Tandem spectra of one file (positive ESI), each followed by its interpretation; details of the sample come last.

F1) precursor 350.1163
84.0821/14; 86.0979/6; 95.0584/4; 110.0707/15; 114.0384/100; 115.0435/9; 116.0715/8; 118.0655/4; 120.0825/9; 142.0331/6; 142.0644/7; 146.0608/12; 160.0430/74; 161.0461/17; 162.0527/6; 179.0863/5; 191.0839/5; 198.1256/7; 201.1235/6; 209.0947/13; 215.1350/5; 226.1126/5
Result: Tentative composition C16H20N3O4S+. Retention 3.6 min.

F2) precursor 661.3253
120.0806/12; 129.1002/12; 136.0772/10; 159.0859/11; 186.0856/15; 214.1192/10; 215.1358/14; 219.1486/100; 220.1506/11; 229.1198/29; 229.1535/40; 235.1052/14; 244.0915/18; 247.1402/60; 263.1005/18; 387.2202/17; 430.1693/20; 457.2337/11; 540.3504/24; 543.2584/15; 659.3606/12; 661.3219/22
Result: Unassigned. Retention 3.6 min.

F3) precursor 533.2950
112.0761/16 [C6H10NO+]; 116.0709/62 [C5H10NO2+]; 120.0804/79; 130.0866/18 [C6H12NO2+]; 132.0658/51 [C5H10NO3+]; 136.0732/13; 143.1166/9 [C7H15N2O+]; 197.1284/17 [C10H17N2O2+]; 201.1234/9 [C9H17N2O3+]; 215.1389/20 [C10H19N2O3+]; 225.1595/100 [C12H21N2O2+]; 226.1595/13 [C16H20N+]; 227.1366/9; 243.1704/10 [C12H23N2O3+]; 245.1504/90 [C11H21N2O4+]; 246.1541/9; 253.1551/39 [C13H21N2O3+]; 263.1394/81 [C14H19N2O3+]; 264.1427/10; 273.1477/18 [C17H21O3+]; 276.1326/16 [C14H18N3O3+]; 277.1170/14 [C14H17N2O4+]
Result: Likely formula C27H40N4O7 ([M+H]+, ion C27H41N4O7+). Estimated probability 0.72. Retention 3.7 min.

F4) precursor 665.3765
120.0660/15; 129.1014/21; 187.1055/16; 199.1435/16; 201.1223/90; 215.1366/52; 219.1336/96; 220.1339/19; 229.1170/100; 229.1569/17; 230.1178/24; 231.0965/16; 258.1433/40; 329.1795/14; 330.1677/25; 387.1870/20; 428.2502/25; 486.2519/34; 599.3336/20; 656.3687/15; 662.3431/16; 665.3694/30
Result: Unknown. Retention 3.7 min.

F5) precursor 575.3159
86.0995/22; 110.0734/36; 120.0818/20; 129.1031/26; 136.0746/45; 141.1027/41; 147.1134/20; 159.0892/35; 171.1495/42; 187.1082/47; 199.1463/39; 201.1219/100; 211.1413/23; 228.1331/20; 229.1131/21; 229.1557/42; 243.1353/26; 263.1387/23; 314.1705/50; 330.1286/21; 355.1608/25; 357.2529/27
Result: Fragments with one fitting formula: 171.1495 C9H19N2O+, 141.1027 C7H13N2O+, 129.1031 C6H13N2O+. Retention 3.7 min.

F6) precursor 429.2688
86.0977/35; 110.0723/26; 116.0715/15 [C5H10NO2+]; 120.0802/28; 121.0830/7; 129.1041/20; 130.0668/26; 130.0868/9 [C6H12NO2+]; 136.0749/23 [C8H10NO+]; 159.0940/12; 170.0503/7; 173.1285/100 [C8H17N2O2+]; 174.1324/17; 175.1187/14 [C6H15N4O2+]; 177.0556/9 [C10H9O3+]; 183.1489/8 [C10H19N2O+]; 201.1232/29 [C9H17N2O3+]; 215.1412/8; 217.1338/7 [C13H17N2O+]; 225.1020/9 [C14H13N2O+]; 229.1538/15 [C11H21N2O3+]; 244.1624/10
Result: Tentative composition C20H37N4O6+. This scan alone may not settle the call. Estimated probability 0.76. Retention 3.7 min.

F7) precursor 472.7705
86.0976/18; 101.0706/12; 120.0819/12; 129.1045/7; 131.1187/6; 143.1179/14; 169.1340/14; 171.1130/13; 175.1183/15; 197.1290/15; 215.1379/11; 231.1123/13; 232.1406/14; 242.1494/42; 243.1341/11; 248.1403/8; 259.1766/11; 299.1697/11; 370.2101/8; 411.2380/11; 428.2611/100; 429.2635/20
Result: Fragments with one fitting formula: 169.1340 C9H17N2O+, 131.1187 C6H15N2O+, 101.0706 C4H9N2O+. Retention 3.7 min.

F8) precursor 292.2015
84.0813/8 [C5H10N+]; 91.0563/11; 102.0358/5; 103.0548/11 [C8H7+]; 105.0729/4; 109.0384/4; 110.0733/8; 119.0345/4; 119.0518/10; 120.0825/17; 121.0821/3; 129.9795/5; 131.1256/4; 147.0440/100 [C9H7O2+]; 148.0506/6 [C7H6N3O+]; 154.9837/5; 158.0956/4 [C11H12N+]; 177.0529/7; 195.1213/4; 199.0366/4; 204.0998/20; 217.0555/4
Result: Tentative composition C16H26N3O2+. Estimated probability 0.68. Retention 3.7 min.
Possible structures for C16H25N3O2 [M+H]+ (probability): p-Coumaroyl spermidine, NCCCNCCCCNC(=O)C=Cc1ccc(O)cc1 0.17 | NCCCCNCCCNC(=O)C=Cc1ccc(O)cc1 (in silico) 0.09 | NCCCCNCCCNC(=O)C=Cc1cccc(O)c1 (in silico) 0.03 | not listed 0.71

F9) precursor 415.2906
84.0825/10; 86.0979/35; 110.0716/16 [C5H8N3+]; 120.0824/33; 129.1026/23 [C6H13N2O+]; 130.0686/13; 130.0845/13; 132.0801/9 [C9H10N+]; 132.1033/20; 136.0752/15 [C8H10NO+]; 157.1342/100 [C8H17N2O+]; 159.0931/21; 170.0553/8 [C6H8N3O3+]; 175.1183/10 [C6H15N4O2+]; 183.1494/9 [C10H19N2O+]; 185.1270/49 [C9H17N2O2+]; 185.1667/19; 187.1073/22 [C8H15N2O3+]; 211.1442/10 [C11H19N2O2+]; 213.1641/8 [C16H21+]; 231.1689/11 [C11H23N2O3+]; 243.1415/8
Result: Likely formula C20H38N4O5 ([M+H]+, ion C20H39N4O5+). This scan alone may not settle the call. Estimated probability 0.92. Retention 3.8 min.

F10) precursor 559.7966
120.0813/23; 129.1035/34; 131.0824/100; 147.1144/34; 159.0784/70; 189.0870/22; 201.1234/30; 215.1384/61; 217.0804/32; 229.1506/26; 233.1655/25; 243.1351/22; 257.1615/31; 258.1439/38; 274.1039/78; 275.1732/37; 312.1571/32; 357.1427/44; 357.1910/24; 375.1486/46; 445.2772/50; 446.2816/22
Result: Unknown. Retention 3.8 min.

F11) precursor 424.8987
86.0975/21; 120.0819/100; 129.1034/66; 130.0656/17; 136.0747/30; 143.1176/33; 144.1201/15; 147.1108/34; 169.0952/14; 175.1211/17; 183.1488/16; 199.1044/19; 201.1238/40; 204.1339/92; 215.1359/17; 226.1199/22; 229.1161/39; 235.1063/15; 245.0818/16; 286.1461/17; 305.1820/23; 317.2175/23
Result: Fragments with one fitting formula: 130.0656 C9H8N+, 86.0975 C5H12N+. Possible markers: 130.0656 (indole methylene), 86.0975 (leucine or isoleucine immonium). Retention 3.8 min.

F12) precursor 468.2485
84.0806/9 [C5H10N+]; 110.0712/14 [C5H8N3+]; 120.0826/38; 129.1018/12 [C6H13N2O+]; 136.0761/33 [C8H10NO+]; 145.0303/31; 147.0452/40; 147.1134/9 [C6H15N2O2+]; 159.0915/9 [C10H11N2+]; 173.1280/15 [C8H17N2O2+]; 175.1192/11; 177.0535/100 [C10H9O3+]; 187.1433/10 [C9H19N2O2+]; 195.1154/9 [C15H15+]; 197.1285/8 [C10H17N2O2+]; 201.1216/10 [C9H17N2O3+]; 204.1023/46 [C12H14NO2+]; 213.0840/10; 234.1110/56 [C13H16NO3+]; 235.1131/14; 292.1975/13; 322.2065/11
Result: Tentatively COc1cc(C=CC(=O)NCCCCNCCCNC(=O)C=Cc2ccc(O)cc2)ccc1O or a related isomer (C26H33N3O5, [M+H]+). Estimated probability 0.52. Retention 3.8 min.
Possible structures for C26H33N3O5 [M+H]+ (probability): COc1cc(C=CC(=O)NCCCCNCCCNC(=O)C=Cc2ccc(O)cc2)ccc1O 0.06 | COc1cc(C=CC(=O)NCCCNCCCCNC(=O)C=Cc2ccc(O)cc2)ccc1O 0.05 | COc1cc(C=CC(=O)N(CCCCN)CCCNC(=O)C=Cc2ccc(O)cc2)ccc1O 0.04 | COc1cc(C=CC(=O)N(CCCN)CCCCNC(=O)C=Cc2ccc(O)cc2)ccc1O 0.04 | COc1cc(C=CC(=O)NCCCN(CCCCN)C(=O)C=Cc2ccc(O)cc2)ccc1O 0.03 | not listed 0.78

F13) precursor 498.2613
86.0987/15; 110.0714/9 [C5H8N3+]; 120.0826/19; 127.0856/8 [C6H11N2O+]; 130.0882/8; 136.0776/17; 145.0300/33; 155.0829/9; 173.1261/11; 177.0553/100 [C10H9O3+]; 178.0598/12; 183.1491/20 [C10H19N2O+]; 198.1275/7 [C14H16N+]; 199.1790/8 [C11H23N2O+]; 211.1445/7 [C11H19N2O2+]; 215.1377/18 [C10H19N2O3+]; 233.1289/9 [C13H17N2O2+]; 234.1126/51 [C13H16NO3+]; 235.1163/12; 305.1849/8 [C17H25N2O3+]; 322.2140/24; 498.2587/9 [precursor]
Result: [M+H]+ of C27H35N3O6; best candidate, uncertain: Di-feruloyl-spermidine, COc1cc(C=CC(=O)NCCCCNCCCNC(=O)C=Cc2ccc(O)c(OC)c2)ccc1O. Estimated probability 0.55. Retention 3.8 min.
Possible structures for C27H35N3O6 [M+H]+ (probability): Di-feruloyl-spermidine, COc1cc(C=CC(=O)NCCCCNCCCNC(=O)C=Cc2ccc(O)c(OC)c2)ccc1O 0.55 | COc1cc(C=CC(=O)NCCCN(CCCCN)C(=O)C=Cc2ccc(O)c(OC)c2)ccc1O 0.14 | COc1cc(C=CC(=O)N(CCCCNCCCN)C(=O)C=Cc2ccc(O)c(OC)c2)ccc1O 0.05 | COc1cc(C=CC(=O)NCCCCN(CCCN)C(=O)C=Cc2ccc(O)c(OC)c2)ccc1O 0.05 | not listed 0.21

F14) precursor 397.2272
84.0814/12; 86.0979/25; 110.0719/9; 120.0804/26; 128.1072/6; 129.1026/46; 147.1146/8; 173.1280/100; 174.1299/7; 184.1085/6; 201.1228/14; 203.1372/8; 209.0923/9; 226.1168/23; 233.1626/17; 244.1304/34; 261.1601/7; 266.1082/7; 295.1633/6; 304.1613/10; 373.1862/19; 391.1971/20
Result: Fragments with one fitting formula: 129.1026 C6H13N2O+, 84.0814 C5H10N+. Retention 3.8 min.

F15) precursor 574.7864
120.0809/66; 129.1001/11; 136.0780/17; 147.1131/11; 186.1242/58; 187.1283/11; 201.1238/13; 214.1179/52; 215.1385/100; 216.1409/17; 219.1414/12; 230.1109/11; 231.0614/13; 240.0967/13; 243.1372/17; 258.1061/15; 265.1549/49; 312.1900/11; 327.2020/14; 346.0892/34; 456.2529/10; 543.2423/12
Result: No annotation. Retention 3.8 min.

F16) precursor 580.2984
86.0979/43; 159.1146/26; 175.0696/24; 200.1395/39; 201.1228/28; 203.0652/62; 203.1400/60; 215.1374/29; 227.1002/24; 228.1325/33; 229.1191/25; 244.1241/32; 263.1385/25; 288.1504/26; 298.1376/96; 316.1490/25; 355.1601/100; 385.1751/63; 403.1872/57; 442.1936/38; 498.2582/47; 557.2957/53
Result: Unknown. Retention 3.8 min.

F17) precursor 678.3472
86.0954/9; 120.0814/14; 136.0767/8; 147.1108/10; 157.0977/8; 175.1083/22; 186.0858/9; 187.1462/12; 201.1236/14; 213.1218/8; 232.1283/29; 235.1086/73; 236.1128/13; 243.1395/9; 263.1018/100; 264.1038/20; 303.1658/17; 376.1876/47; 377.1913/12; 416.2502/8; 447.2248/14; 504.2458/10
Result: Fragments with one fitting formula: 86.0954 C5H12N+. Retention 3.8 min.

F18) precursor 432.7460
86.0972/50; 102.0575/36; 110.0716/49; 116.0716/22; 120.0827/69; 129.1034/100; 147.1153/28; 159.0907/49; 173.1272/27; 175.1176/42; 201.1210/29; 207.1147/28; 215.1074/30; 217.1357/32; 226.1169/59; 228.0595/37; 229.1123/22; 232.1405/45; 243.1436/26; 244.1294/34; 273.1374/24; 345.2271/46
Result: Fragments with one fitting formula: 116.0716 C5H10NO2+, 86.0972 C5H12N+. Possible markers: 86.0972 (leucine or isoleucine immonium). Retention 3.9 min.

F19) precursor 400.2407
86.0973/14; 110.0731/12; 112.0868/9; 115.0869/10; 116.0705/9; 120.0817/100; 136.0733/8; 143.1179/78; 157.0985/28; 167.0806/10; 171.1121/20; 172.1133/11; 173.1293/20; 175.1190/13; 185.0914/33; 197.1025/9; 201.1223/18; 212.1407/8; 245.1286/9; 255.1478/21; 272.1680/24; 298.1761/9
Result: Fragments with one fitting formula: 116.0705 C5H10NO2+, 115.0869 C5H11N2O+, 86.0973 C5H12N+. Retention 3.9 min.

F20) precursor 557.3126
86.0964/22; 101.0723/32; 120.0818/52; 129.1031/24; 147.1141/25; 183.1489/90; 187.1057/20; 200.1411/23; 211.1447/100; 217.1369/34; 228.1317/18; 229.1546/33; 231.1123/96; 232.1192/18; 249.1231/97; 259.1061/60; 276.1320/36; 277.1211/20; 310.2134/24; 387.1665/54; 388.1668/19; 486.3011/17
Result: Fragments with one fitting formula: 129.1031 C6H13N2O+, 86.0964 C5H12N+. Possible markers: 86.0964 (leucine or isoleucine immonium). Retention 3.9 min.

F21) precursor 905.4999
136.0735/7; 199.1066/12 [C9H15N2O3+]; 213.1617/13 [C16H21+]; 227.1037/18; 229.1540/7 [C11H21N2O3+]; 253.1142/10; 314.2109/10 [C20H28NO2+]; 328.1510/11; 340.1888/50; 341.1881/11; 441.2354/9; 503.2519/24; 540.3046/15; 592.2983/100; 593.2996/25; 635.3913/9; 653.3889/28; 654.3869/13; 693.3467/17; 816.4532/16 [C40H62N7O11+ (loss of C3H7NO2)]; 817.4518/8; 905.5013/63 [precursor]
Result: Tentative composition C43H69N8O13+. Estimated probability 0.65. Retention 3.9 min.

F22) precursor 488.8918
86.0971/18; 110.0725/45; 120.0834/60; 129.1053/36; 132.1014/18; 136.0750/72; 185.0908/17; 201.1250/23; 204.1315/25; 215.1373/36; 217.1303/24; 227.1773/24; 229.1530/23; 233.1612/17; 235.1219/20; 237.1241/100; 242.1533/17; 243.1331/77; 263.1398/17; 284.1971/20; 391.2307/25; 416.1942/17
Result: Fragments with one fitting formula: 86.0971 C5H12N+. Possible markers: 86.0971 (leucine or isoleucine immonium). Retention 3.9 min.

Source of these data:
Sample origin: Mus musculus
Instrument: maXis
Sample metadata: material: caecum; background: antibiotic treated (ampicillin, vancomycin, neomycin, metronidazole); health: healthy; extract: methanol-water (7:3); treatment: gavage of Taurocholic acid; method: C18 reverse phase, ESI positive, maXis Impact HD
Study: Antibiotic Mice All Tissue
